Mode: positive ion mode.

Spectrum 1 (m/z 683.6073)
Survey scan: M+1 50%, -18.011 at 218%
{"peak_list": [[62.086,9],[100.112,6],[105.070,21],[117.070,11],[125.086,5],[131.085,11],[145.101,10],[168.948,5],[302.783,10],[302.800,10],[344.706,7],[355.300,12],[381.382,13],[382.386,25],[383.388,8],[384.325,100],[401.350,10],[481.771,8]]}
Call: Not annotated. tR 17.3 min. Collision energy 30.

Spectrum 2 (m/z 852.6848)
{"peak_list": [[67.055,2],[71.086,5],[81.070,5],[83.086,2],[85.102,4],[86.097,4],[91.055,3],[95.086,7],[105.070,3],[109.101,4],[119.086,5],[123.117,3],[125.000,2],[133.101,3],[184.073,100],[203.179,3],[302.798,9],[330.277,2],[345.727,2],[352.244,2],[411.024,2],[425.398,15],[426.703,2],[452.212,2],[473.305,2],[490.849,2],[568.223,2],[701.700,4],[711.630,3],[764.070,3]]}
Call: Ion C50H95NO7P+, likely [M+H]+ of C50H94NO7P; structure open. This scan alone may not settle the call. (p = 0.73) The spectrum may be mixed. tR 17.3 min. Collision energy 30.
Assigned peaks: 71.086: C5H11+; 81.070: C6H9+; 86.097: C5H12N+; 95.086: C7H11+; 119.086: C9H11+; 184.073: C5H15NO4P+

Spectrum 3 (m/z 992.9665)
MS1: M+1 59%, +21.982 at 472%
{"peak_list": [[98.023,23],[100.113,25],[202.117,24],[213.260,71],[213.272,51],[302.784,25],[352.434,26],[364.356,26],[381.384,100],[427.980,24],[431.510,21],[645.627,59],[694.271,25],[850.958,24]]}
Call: Unknown. tR 17.3 min. Collision energy 30.

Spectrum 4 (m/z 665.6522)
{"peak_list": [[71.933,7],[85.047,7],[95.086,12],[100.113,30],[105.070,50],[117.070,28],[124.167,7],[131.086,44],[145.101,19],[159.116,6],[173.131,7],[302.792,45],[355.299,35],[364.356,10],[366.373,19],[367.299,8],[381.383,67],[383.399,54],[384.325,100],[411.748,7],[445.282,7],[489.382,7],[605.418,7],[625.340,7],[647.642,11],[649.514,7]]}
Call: Tentative composition C42H85N2O3+. The spectrum may be mixed. tR 17.4 min. Collision energy 30.

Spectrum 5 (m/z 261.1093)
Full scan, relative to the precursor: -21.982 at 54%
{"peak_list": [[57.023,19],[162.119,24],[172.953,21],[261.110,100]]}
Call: The ion is C13H18NaO4+. Another ion of the same compound would help confirm this. tR 17.4 min. Collision energy 30.

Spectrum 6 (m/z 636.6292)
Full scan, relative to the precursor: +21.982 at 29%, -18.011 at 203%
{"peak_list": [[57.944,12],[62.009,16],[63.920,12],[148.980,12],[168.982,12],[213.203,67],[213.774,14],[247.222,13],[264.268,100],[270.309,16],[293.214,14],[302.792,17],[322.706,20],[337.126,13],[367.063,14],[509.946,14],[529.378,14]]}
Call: Tentative composition C41H82NO3+. Some main peaks are unassigned, so the spectrum may be mixed. tR 17.4 min. Collision energy 30.

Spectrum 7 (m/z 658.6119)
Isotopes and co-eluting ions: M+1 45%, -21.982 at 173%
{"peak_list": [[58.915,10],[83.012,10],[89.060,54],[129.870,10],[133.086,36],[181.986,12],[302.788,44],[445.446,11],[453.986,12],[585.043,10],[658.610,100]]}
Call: Unassigned. tR 17.4 min. Collision energy 30.

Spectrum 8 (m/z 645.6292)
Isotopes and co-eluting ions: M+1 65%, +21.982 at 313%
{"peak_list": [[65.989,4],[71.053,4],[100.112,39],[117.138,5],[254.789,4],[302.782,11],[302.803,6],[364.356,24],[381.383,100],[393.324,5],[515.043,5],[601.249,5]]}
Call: No annotation. tR 17.4 min. Collision energy 30.

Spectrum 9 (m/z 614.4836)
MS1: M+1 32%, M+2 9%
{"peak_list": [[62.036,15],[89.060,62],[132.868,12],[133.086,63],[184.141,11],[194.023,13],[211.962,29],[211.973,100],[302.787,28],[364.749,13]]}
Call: Unassigned. tR 17.4 min. Collision energy 30.

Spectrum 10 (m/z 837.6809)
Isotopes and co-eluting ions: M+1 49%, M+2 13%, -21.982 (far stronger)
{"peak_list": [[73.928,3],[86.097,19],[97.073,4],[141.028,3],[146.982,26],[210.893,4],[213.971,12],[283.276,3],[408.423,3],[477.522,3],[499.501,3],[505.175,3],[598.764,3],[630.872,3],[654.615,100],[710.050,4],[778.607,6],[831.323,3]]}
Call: The ion is C47H95N2NaO6P+. tR 17.4 min. Collision energy 30.

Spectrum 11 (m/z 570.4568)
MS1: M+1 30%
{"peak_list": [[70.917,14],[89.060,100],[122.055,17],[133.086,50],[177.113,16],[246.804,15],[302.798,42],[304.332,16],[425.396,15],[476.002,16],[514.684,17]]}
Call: Tentative composition C29H64NO9+. (p = 0.52). tR 17.4 min. Collision energy 30.
Assigned peaks: 89.060: C4H9O2+; 133.086: C6H13O3+; 177.113: C8H17O4+

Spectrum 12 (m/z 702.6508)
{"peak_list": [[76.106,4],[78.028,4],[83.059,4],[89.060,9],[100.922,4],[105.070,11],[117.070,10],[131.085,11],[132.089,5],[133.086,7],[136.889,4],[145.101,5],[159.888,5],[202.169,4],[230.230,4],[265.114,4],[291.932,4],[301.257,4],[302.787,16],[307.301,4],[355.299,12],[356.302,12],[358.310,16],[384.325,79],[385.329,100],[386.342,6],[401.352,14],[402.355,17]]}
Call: No annotation. The spectrum may be mixed. tR 17.4 min. Collision energy 30.

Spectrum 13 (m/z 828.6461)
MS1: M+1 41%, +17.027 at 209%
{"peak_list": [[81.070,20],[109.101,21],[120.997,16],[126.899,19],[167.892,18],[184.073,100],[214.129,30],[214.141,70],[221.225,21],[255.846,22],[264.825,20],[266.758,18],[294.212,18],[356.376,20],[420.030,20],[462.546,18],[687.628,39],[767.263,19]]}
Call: Tentative composition C47H91NO8P+. tR 17.4 min. Collision energy 30.

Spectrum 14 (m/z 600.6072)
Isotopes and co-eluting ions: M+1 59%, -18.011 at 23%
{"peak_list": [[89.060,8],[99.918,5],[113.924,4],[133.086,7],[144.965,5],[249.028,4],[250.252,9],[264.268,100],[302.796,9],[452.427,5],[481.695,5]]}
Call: Tentative composition C41H78NO+. Another ion of the same compound would help confirm this. tR 17.4 min. Collision energy 30.

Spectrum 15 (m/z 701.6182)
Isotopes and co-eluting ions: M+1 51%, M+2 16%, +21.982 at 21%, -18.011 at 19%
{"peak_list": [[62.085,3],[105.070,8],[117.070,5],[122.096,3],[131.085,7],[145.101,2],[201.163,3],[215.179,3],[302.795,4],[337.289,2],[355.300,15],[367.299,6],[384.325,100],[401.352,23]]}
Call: Tentative composition C44H81N2O4+. (p = 0.67). tR 17.4 min. Collision energy 30.
Assigned peaks: 105.070: C8H9+; 117.070: C9H9+; 131.085: C10H11+; 355.300: C25H39O+
Candidates for C44H80N2O4 [M+H]+, with the chance of each: CCCCCCC(O)CCCCCCCCCCC(=O)NCc1cccc(CNC(=O)CCCCCCCCCCC(O)CCCCCC)c1: 0.50; not listed: 0.50

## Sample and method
Mass spectrometer: Thermo Q Exactive HF-X Orbitrap
Study design: Hep3B liver cells expressing wild type or I148M mutant PNPLA3 were grown with or without oleic acid to study effects on the cellular lipidome. The design crosses genotype with oleic acid supplementation, with three biological replicates and technical injections each.
Sample metadata: method: data-dependent MS2, positive mode; run type: pooled QC; chromatography: Reversed phase; Thermo Accucore C30 (150 x 2.1mm,2.6um); material: Hep3B Cells
Dataset: Hep3B PNPLA3 wild type and PNPLA3(I148M) lipidomics
